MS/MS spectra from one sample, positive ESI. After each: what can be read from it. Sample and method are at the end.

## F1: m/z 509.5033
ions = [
    (225.2309,29),
    (226.2165,131,"C14H28NO+"),
    (227.2225,23),
    (253.2635,170,"C16H33N2+"),
    (254.2482,996,"C16H32NO+"),
    (255.2514,183),
    (271.2749,138,"C16H35N2O+"),
    (272.2726,37),
    (281.2928,127),
    (282.2801,999,"C18H36NO+"),
    (283.2833,176),
    (299.3048,149),
    (309.3353,21),
    (310.3109,80,"C20H40NO+ (loss of C12H25NO)"),
    (318.7939,28),
    (327.3334,21),
    (408.7849,30),
    (509.5035,40,"C32H65N2O2+ (precursor)")
]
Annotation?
Tentatively N-[2-(tetradecanoylamino)ethyl]hexadecanamide, CCCCCCCCCCCCCCCC(=O)NCCNC(=O)CCCCCCCCCCCCC or a related isomer (C32H64N2O2, [M+H]+). Likely class: Fatty Acyls. tR 637 s.
Possible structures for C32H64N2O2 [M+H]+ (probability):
N-[2-(tetradecanoylamino)ethyl]hexadecanamide, CCCCCCCCCCCCCCCC(=O)NCCNC(=O)CCCCCCCCCCCCC (50%)
not listed (50%)

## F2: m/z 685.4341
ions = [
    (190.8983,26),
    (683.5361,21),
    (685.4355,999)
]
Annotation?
Composition C42H63NaO4P+; not identified further. This ion alone may not settle the call. tR 672 s.

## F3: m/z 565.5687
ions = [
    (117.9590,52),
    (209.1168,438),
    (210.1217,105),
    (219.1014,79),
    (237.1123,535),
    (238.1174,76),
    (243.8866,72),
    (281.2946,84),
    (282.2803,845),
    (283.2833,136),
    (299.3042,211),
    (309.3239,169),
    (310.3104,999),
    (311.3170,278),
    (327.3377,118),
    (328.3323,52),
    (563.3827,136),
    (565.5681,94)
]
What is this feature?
[M+H]+ of C36H72N2O2; probably N-[2-(hexadecanoylamino)ethyl]octadecanamide, CCCCCCCCCCCCCCCCCC(=O)NCCNC(=O)CCCCCCCCCCCCCCC or a near isomer. tR 657 s.

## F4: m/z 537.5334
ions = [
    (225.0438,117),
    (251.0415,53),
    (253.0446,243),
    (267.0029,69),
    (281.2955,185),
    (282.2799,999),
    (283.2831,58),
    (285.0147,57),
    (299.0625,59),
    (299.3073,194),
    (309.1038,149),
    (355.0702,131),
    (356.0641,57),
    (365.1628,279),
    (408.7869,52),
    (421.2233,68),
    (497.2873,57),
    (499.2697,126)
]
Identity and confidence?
[M+H]+ of C34H68N2O2; probably N-[2-(hexadecanoylamino)ethyl]hexadecanamide, CCCCCCCCCCCCCCCC(=O)NCCNC(=O)CCCCCCCCCCCCCCC or a near isomer. tR 582 s.

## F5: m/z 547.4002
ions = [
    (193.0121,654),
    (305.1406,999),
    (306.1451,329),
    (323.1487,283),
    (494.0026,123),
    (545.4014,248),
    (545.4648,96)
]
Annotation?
Composition C33H55O6+; not identified further. A better scan would help confirm this. tR 644 s.

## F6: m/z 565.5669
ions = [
    (281.2957,180,"C18H37N2+"),
    (282.2792,999,"C18H36NO+"),
    (283.2831,176),
    (299.3054,213,"C18H39N2O+"),
    (300.3087,44),
    (309.3266,179,"C20H41N2+"),
    (310.3110,952,"C20H40NO+"),
    (311.3143,205),
    (312.3168,25),
    (327.3366,206,"C20H43N2O+"),
    (328.3404,51),
    (565.5665,75,"C36H73N2O2+ (precursor)")
]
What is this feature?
[M+H]+ of C36H72N2O2; probably N-[2-(hexadecanoylamino)ethyl]octadecanamide, CCCCCCCCCCCCCCCCCC(=O)NCCNC(=O)CCCCCCCCCCCCCCC or a near isomer. tR 590 s.
Possible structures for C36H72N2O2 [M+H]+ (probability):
N-[2-(hexadecanoylamino)ethyl]octadecanamide, CCCCCCCCCCCCCCCCCC(=O)NCCNC(=O)CCCCCCCCCCCCCCC (73%)
not listed (27%)

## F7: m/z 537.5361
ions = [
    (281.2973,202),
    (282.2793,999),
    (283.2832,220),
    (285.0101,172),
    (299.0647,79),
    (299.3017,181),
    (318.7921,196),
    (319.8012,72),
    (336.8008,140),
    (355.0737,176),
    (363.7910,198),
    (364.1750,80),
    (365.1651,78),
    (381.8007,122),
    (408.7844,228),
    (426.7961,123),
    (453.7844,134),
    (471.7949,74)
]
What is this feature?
Tentatively N-[2-(hexadecanoylamino)ethyl]hexadecanamide, CCCCCCCCCCCCCCCC(=O)NCCNC(=O)CCCCCCCCCCCCCCC or a related isomer (C34H68N2O2, [M+H]+). Some main peaks are unassigned, so the spectrum may be mixed. tR 647 s.

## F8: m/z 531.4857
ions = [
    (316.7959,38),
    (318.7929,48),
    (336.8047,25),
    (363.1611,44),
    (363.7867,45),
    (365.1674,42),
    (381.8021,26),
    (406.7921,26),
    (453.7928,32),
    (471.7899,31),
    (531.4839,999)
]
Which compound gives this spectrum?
Composition C32H64N2NaO2+; not identified further. This ion alone may not settle the call. tR 639 s.

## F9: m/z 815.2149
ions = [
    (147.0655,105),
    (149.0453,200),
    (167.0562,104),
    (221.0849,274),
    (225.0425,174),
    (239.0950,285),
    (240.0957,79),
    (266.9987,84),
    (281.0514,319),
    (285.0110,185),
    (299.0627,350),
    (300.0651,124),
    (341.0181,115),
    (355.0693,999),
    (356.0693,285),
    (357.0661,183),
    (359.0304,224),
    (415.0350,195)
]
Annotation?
By mass alone: 167.0562 C6H7N4O2+, 147.0655 C6H11O4+. tR 624 s.

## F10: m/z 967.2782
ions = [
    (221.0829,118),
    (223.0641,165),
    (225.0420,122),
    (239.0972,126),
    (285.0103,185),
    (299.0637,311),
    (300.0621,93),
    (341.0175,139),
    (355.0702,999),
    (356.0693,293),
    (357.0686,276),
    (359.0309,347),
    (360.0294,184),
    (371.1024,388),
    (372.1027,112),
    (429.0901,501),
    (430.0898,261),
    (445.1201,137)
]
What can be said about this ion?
Likely siloxane background ion. tR 652 s.

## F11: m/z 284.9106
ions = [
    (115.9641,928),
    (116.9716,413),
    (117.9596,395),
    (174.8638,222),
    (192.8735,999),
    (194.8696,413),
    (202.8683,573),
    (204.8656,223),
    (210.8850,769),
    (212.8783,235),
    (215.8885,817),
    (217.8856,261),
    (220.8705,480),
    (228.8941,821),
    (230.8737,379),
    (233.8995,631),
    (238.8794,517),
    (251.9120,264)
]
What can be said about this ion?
Likely inorganic or metal-containing ion. tR 655 s.

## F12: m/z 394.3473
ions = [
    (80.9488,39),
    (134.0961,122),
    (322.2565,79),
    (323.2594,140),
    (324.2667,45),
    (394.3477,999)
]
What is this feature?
[M+H]+ of C28H43N; best candidate, uncertain: DODPA, CC(C)(C)CC(C)(C)c1ccc(Nc2ccc(C(C)(C)CC(C)(C)C)cc2)cc1. tR 593 s.

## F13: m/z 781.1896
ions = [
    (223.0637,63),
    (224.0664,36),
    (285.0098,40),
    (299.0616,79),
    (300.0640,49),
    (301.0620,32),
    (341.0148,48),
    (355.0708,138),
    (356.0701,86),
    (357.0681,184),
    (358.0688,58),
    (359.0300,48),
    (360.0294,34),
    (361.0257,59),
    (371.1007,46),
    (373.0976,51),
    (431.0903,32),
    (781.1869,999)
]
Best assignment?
Likely siloxane background ion. A better scan would help confirm this. tR 596 s.

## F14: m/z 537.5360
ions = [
    (223.0663,62),
    (225.0441,67),
    (266.9974,81),
    (281.2948,173,"C18H37N2+"),
    (282.2798,999,"C18H36NO+"),
    (283.2817,204),
    (285.0087,75),
    (299.0639,81),
    (299.3055,199,"C18H39N2O+"),
    (300.3072,79),
    (318.7918,103),
    (355.0706,161),
    (356.0689,71),
    (363.1681,65),
    (363.7883,201),
    (381.7968,158),
    (408.7873,144),
    (426.8010,92)
]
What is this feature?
[M+H]+ of C34H68N2O2; probably N-[2-(hexadecanoylamino)ethyl]hexadecanamide, CCCCCCCCCCCCCCCC(=O)NCCNC(=O)CCCCCCCCCCCCCCC or a near isomer. Likely class: Fatty Acyls. tR 618 s.
Possible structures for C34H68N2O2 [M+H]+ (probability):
N-[2-(hexadecanoylamino)ethyl]hexadecanamide, CCCCCCCCCCCCCCCC(=O)NCCNC(=O)CCCCCCCCCCCCCCC (72%)
not listed (28%)

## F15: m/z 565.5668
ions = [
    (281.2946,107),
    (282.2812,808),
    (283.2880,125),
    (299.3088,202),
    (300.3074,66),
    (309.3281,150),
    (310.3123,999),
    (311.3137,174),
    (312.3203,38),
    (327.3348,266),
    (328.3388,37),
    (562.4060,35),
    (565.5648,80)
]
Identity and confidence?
Tentative composition C36H73N2O2+. This spectrum alone may not be enough to confirm it. tR 621 s.

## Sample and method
Sample origin: Acinonyx jubatus
MS platform: maXis
Study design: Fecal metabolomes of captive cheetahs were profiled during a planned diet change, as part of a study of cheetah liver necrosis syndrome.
Material: feces
Treatment: diet transition phase 3
Extract: 50% methanol
Method: C18 UHPLC, maXis Q-TOF, positive mode
Dataset: SEED - Cheetah diet / livers necrosis study - Ion Identity Networking
